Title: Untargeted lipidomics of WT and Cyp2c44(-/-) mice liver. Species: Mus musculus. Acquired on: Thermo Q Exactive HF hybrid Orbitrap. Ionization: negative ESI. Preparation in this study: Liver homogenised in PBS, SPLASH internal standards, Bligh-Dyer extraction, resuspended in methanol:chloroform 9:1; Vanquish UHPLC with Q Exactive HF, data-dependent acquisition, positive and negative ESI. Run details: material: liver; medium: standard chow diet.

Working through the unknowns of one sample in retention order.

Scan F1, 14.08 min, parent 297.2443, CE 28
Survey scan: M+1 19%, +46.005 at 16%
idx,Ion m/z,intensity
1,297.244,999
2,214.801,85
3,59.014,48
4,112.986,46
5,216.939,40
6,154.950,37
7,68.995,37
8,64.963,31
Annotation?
The ion is C18H33O3-. This scan alone may not settle the call.

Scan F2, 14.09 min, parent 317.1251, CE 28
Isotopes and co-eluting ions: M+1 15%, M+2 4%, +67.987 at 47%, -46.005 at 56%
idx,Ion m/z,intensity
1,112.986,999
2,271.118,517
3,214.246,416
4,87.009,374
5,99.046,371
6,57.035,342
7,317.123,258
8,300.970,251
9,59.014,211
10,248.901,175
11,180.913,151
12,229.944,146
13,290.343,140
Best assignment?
The ion is C14H21O8-. Another ion of the same compound would help confirm this.

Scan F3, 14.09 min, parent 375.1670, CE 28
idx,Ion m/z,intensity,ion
1,329.161,999,C16H25O7-
2,87.009,776,C3H3O3-
3,112.986,678,
4,143.071,649,C7H11O3-
5,217.260,414,
6,99.045,365,C5H7O2-
7,97.030,340,C5H5O2-
8,300.953,310,
9,73.028,304,
Identity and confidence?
Tentative composition C17H27O9-. This scan alone may not settle the call. Confidence 0.76. The spectrum may be mixed.

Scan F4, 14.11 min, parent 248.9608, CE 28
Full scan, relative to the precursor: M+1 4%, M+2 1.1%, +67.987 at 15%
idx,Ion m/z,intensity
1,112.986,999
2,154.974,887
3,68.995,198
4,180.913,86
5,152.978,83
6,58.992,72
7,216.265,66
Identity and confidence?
Reads as inorganic or metal-containing ion. Confidence 0.80.

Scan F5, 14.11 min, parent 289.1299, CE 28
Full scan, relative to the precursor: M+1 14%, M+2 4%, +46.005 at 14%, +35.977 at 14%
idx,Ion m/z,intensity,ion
1,112.986,999,
2,289.129,787,C13H21O7- (precursor)
3,97.066,437,C6H9O-
4,59.014,370,C2H3O2-
5,57.035,337,C3H5O-
6,185.082,331,C9H13O4-
7,68.995,300,
8,87.009,297,C3H3O3-
9,217.257,297,
10,113.061,252,C6H9O2-
11,133.175,183,
Identity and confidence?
Tentative composition C13H21O7-. Another ion of the same compound would help confirm this. Confidence 0.84.

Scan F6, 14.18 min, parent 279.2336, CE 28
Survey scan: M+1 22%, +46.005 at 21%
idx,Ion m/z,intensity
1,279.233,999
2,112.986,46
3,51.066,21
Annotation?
Tentative composition C18H31O2-. This scan alone may not settle the call.

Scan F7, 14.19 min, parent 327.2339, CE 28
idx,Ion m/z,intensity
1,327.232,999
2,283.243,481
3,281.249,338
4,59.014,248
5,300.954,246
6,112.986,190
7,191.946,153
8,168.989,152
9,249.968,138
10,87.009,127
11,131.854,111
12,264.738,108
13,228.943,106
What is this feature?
The ion is C22H31O2-. This scan alone may not settle the call. The spectrum may be mixed.

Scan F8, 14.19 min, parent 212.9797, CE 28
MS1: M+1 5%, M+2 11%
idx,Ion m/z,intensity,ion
1,168.990,999,C3F7-
Which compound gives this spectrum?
[M-H]- of C4HF7O2; best candidate, uncertain: PFBA, O=C(O)C(F)(F)C(F)(F)C(F)(F)F. Confidence 0.58.
Candidates for C4HF7O2 [M-H]-, with the chance of each: 0.58 PFBA, O=C(O)C(F)(F)C(F)(F)C(F)(F)F; 0.42 other

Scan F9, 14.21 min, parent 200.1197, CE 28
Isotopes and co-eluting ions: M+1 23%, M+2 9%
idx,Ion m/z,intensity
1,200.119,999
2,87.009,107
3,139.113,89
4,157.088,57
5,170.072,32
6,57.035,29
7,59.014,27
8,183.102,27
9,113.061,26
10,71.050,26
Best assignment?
Fragments with one fitting formula: 170.072 C10H8N3-, 139.113 C9H15O-.

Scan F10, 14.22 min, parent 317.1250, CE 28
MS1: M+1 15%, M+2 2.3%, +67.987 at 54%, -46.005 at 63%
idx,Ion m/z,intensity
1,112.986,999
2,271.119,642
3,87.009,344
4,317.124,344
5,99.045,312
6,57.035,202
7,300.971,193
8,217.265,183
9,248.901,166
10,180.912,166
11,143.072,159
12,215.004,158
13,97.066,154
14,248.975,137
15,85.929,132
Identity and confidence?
Tentative composition C14H21O8-. Another ion of the same compound would help confirm this.

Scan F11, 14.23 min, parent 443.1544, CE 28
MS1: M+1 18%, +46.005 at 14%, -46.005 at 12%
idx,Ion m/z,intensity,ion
1,112.986,999,C2H2NaO4-
2,68.995,332,CH2NaO2-
3,217.263,88,
4,181.137,58,
5,98.971,58,CNaO4-
6,92.876,56,
Identity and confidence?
Tentative composition C18H28NaO11-. Another ion of the same compound would help confirm this. Confidence 0.55.

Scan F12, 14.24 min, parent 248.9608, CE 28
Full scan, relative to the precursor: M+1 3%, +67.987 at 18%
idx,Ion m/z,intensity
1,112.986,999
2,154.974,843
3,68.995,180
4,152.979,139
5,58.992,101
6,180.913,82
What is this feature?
Reads as inorganic or metal-containing ion. Confidence 0.80.

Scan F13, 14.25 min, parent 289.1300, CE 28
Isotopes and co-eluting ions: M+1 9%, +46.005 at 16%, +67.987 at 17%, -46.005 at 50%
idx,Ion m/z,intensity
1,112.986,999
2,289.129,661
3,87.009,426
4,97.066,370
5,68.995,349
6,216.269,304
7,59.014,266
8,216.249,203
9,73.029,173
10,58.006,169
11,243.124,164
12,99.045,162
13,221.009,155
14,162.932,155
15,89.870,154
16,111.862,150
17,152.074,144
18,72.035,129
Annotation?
Tentative composition C13H21O7-. Much of the strong signal is not assigned to this ion.

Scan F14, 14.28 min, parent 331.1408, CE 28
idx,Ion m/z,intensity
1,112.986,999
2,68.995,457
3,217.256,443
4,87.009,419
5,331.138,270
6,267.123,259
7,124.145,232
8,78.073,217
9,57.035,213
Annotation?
Tentative composition C15H23O8-. Another ion of the same compound would help confirm this. Much of the strong signal is not assigned to this ion. The spectrum may be mixed.

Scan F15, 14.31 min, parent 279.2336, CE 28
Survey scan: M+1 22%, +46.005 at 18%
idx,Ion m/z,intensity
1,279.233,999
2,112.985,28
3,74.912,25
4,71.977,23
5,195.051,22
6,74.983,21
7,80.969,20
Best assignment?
Tentative composition C18H31O2-.

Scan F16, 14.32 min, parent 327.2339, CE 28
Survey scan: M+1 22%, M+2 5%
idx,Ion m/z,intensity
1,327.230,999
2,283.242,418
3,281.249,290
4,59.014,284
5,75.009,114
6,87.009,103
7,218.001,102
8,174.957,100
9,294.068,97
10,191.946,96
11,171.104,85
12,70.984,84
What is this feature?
Fragments with one fitting formula: 87.009 C3H3O3-, 75.009 C2H3O3-, 59.014 C2H3O2-.

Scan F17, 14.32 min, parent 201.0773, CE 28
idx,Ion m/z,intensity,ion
1,87.009,999,C3H3O3-
2,139.113,701,
3,201.078,576,C9H13O5- (precursor)
4,59.014,316,C2H3O2-
5,113.061,247,C6H9O2-
6,57.035,190,C3H5O-
7,139.077,183,C8H11O2-
8,183.102,166,
9,157.086,148,
10,103.004,138,C3H3O4-
11,116.929,131,
12,99.045,128,C5H7O2-
13,80.982,97,HO5-
14,74.928,90,
Annotation?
Tentative composition C9H13O5-. This scan alone may not settle the call. Confidence 0.83. The spectrum may be mixed.

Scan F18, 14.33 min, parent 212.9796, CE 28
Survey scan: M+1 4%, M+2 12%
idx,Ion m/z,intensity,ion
1,168.990,999,C3F7-
Identity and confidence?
[M-H]- of C4HF7O2; best candidate, uncertain: PFBA, O=C(O)C(F)(F)C(F)(F)C(F)(F)F. Likely class: Alkyl halides. Confidence 0.58.
Candidates for C4HF7O2 [M-H]-, with the chance of each: 0.58 PFBA, O=C(O)C(F)(F)C(F)(F)C(F)(F)F; 0.42 other

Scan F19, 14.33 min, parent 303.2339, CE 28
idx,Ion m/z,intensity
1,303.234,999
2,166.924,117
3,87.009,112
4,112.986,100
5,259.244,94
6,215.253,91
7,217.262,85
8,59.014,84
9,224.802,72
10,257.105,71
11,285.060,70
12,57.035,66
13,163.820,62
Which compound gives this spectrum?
Tentative composition C20H31O2-. This scan alone may not settle the call. The spectrum may be mixed.
